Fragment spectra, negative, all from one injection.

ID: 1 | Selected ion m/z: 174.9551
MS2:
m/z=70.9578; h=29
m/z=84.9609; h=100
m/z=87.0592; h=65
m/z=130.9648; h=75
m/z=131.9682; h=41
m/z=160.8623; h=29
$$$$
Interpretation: Reads as inorganic or metal-containing ion. This scan alone may not settle the call. Elutes at 836 s. Energy setting: 15.

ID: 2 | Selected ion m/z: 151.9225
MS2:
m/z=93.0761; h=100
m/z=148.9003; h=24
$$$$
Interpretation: Reads as inorganic or metal-containing ion. This scan alone may not settle the call. Elutes at 839 s. Energy setting: 15.

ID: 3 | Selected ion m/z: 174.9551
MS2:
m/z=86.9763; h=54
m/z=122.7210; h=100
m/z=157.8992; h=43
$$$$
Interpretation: Reads as inorganic or metal-containing ion. This scan alone may not settle the call. Elutes at 844 s. Energy setting: 15.

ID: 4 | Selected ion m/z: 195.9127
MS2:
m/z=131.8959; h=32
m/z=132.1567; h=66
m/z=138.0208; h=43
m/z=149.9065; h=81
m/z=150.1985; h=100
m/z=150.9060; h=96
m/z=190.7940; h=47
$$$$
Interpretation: Best ion formula, uncertain: C5HCl3NO-. Some main peaks are unassigned, so the spectrum may be mixed. Elutes at 846 s. Energy setting: 15.

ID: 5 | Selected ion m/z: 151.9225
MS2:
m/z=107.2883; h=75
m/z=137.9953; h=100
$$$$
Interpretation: Reads as inorganic or metal-containing ion. This scan alone may not settle the call. Elutes at 847 s. Energy setting: 15.

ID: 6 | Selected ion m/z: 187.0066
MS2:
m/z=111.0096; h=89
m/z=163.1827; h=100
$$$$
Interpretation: Best ion formula, uncertain: C7H7O4S-. This scan alone may not settle the call. Some main peaks are unassigned, so the spectrum may be mixed. Elutes at 847 s. Energy setting: 15.

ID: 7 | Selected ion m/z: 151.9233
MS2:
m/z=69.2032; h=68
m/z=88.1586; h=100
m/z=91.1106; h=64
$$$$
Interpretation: Reads as inorganic or metal-containing ion. This scan alone may not settle the call. Elutes at 854 s. Energy setting: 15.

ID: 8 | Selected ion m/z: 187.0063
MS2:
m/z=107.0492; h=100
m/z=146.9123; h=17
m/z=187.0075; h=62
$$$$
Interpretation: Neutral losses: SO3 to 107.0492. Ion C7H7O4S-, likely [M-H]- of C7H8O4S; structure open. This scan alone may not settle the call. Elutes at 855 s. Energy setting: 15.
Structure candidates for C7H8O4S [M-H]-, most likely first: p-Cresol sulfate, Cc1ccc(OS(=O)(=O)O)cc1, p=0.21 | o-cresol sulfate, Cc1ccccc1OS(=O)(=O)O, p=0.04 | other, p=0.75

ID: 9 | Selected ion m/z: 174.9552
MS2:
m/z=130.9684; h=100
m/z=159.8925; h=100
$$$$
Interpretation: Reads as inorganic or metal-containing ion. This scan alone may not settle the call. Elutes at 858 s. Energy setting: 15.

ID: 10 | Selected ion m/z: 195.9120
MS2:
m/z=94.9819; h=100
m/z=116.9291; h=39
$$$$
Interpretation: Best ion formula, uncertain: C5HCl3NO-. This scan alone may not settle the call. Some main peaks are unassigned, so the spectrum may be mixed. Elutes at 863 s. Energy setting: 15.

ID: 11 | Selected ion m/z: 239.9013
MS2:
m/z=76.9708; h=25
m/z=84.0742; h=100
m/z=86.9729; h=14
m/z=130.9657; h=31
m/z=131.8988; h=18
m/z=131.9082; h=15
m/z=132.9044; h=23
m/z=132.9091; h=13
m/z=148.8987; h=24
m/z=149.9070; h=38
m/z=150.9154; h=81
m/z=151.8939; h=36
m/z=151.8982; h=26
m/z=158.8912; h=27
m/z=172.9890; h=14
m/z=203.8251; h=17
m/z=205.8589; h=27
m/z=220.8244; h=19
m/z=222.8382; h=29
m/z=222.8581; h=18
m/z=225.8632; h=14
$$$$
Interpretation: Reads as inorganic or metal-containing ion. This scan alone may not settle the call. Elutes at 866 s. Energy setting: 15.

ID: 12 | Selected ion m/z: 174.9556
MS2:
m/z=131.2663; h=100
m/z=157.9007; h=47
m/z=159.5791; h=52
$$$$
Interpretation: Reads as inorganic or metal-containing ion. This scan alone may not settle the call. Elutes at 866 s. Energy setting: 15.

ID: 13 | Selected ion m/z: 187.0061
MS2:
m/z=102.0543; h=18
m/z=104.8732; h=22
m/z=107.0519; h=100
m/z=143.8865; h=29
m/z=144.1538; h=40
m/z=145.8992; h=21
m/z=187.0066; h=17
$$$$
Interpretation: Best ion formula, uncertain: C7H7O4S-. This scan alone may not settle the call. Some main peaks are unassigned, so the spectrum may be mixed. Elutes at 869 s. Energy setting: 15.

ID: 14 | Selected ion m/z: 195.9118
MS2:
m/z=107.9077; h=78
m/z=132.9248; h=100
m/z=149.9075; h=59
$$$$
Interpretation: Best ion formula, uncertain: C5HCl3NO-. This scan alone may not settle the call. Some main peaks are unassigned, so the spectrum may be mixed. Elutes at 870 s. Energy setting: 15.

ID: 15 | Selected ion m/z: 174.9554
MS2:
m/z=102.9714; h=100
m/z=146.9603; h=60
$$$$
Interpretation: Reads as inorganic or metal-containing ion. This scan alone may not settle the call. Elutes at 874 s. Energy setting: 15.

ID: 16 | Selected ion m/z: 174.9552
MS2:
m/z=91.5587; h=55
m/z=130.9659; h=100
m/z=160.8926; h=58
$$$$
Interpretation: Reads as inorganic or metal-containing ion. This scan alone may not settle the call. Elutes at 882 s. Energy setting: 15.

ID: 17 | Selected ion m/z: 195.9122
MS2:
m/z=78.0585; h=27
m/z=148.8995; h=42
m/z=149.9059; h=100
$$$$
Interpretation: Best ion formula, uncertain: C5HCl3NO-. Elutes at 887 s. Energy setting: 15.

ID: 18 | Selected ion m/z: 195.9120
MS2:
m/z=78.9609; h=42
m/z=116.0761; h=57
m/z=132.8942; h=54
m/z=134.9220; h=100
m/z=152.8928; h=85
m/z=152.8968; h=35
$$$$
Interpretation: Best ion formula, uncertain: C5HCl3NO-. This scan alone may not settle the call. Some main peaks are unassigned, so the spectrum may be mixed. Elutes at 894 s. Energy setting: 15.

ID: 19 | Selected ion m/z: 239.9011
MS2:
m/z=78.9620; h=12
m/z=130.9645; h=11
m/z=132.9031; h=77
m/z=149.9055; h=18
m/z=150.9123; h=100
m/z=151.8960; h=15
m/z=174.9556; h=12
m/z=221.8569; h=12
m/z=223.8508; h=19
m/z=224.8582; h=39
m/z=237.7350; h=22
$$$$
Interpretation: Reads as inorganic or metal-containing ion. This scan alone may not settle the call. Elutes at 897 s. Energy setting: 15.

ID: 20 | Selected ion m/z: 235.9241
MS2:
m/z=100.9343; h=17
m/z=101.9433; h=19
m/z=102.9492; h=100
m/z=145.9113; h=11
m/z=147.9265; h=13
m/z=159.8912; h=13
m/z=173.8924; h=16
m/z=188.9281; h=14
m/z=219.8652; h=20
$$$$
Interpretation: Reads as inorganic or metal-containing ion. This scan alone may not settle the call. Elutes at 899 s. Energy setting: 15.

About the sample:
Acquired on: Waters SYNAPT G2-S
